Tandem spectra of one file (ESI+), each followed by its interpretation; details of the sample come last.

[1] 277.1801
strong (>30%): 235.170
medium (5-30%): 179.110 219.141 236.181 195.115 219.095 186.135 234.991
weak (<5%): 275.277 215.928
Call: Composition C17H25O3+; not identified further. This scan alone may not settle the call. Eluted at 6.8 min.

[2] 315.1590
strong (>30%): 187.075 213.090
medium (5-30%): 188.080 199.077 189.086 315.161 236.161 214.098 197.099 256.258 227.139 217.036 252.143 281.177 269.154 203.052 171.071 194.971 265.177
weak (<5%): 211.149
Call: Ion C19H23O4+, likely [M+H]+ of C19H22O4; structure open. This scan alone may not settle the call. Estimated probability 0.77. Eluted at 5.0 min.
Peak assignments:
- 187.075 C12H11O2+
- 213.090 C14H13O2+
- 214.098 C14H14O2+•
- 269.154 C18H21O2+
- 315.161 C19H23O4+ precursor

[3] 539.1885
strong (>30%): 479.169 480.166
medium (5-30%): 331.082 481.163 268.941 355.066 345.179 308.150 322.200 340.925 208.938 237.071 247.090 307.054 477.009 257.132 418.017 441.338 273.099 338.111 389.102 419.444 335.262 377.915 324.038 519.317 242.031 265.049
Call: Best ion formula, uncertain: C27H32NaO10+. Estimated probability 0.57. Eluted at 5.1 min.
Peak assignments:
- 257.132 C20H17+
- 265.049 C16H9O4+
- 331.082 C17H15O7+
- 355.066 C15H15O10+

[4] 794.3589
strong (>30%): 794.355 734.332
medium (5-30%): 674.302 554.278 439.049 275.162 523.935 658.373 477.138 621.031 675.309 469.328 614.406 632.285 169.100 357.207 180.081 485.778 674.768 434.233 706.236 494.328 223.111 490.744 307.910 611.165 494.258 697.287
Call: Best ion formula, uncertain: C39H56NO16+. Eluted at 6.2 min.

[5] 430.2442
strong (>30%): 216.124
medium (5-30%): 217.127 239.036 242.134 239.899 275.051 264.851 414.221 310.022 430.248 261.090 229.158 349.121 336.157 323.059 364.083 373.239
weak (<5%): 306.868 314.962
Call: Best ion formula, uncertain: C21H36NO8+. This scan alone may not settle the call. Eluted at 3.3 min.

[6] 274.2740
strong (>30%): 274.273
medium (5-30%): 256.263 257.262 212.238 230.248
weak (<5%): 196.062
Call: Likely Lauryldiethanolamine, CCCCCCCCCCCCN(CCO)CCO or a close isomer (C16H35NO2, [M+H]+). Estimated probability 0.70. Eluted at 5.3 min.
Ranked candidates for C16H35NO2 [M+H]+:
- 70% Lauryldiethanolamine, CCCCCCCCCCCCN(CCO)CCO
- 30% none of these
Peak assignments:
- 212.238 C14H30N+
- 230.248 C14H32NO+
- 256.263 C16H34NO+
- 274.273 C16H36NO2+ precursor

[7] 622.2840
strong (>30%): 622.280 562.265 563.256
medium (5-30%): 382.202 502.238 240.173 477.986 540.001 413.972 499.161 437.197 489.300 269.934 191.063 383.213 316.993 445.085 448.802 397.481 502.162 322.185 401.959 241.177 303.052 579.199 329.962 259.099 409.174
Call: Best ion formula, uncertain: C29H45NNaO12+. This scan alone may not settle the call. Eluted at 5.9 min.

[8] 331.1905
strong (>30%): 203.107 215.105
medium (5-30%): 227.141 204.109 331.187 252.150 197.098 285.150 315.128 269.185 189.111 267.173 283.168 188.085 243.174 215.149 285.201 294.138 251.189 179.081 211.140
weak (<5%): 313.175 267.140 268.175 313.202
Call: Ion C20H27O4+, likely [M+H]+ of C20H26O4; structure open. Estimated probability 0.81. Eluted at 4.9 min.
Peak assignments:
- 203.107 C13H15O2+
- 243.174 C17H23O+
- 252.150 C18H20O+•
- 267.173 C19H23O+
- 283.168 C19H23O2+
- 331.187 C20H27O4+ precursor

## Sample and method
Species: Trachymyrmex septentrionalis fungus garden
Instrument: maXis
Method: C18 reversed phase, ESI, maXis Q-TOF
Extract: dichloromethane/methanol
Material: fungus garden
Project: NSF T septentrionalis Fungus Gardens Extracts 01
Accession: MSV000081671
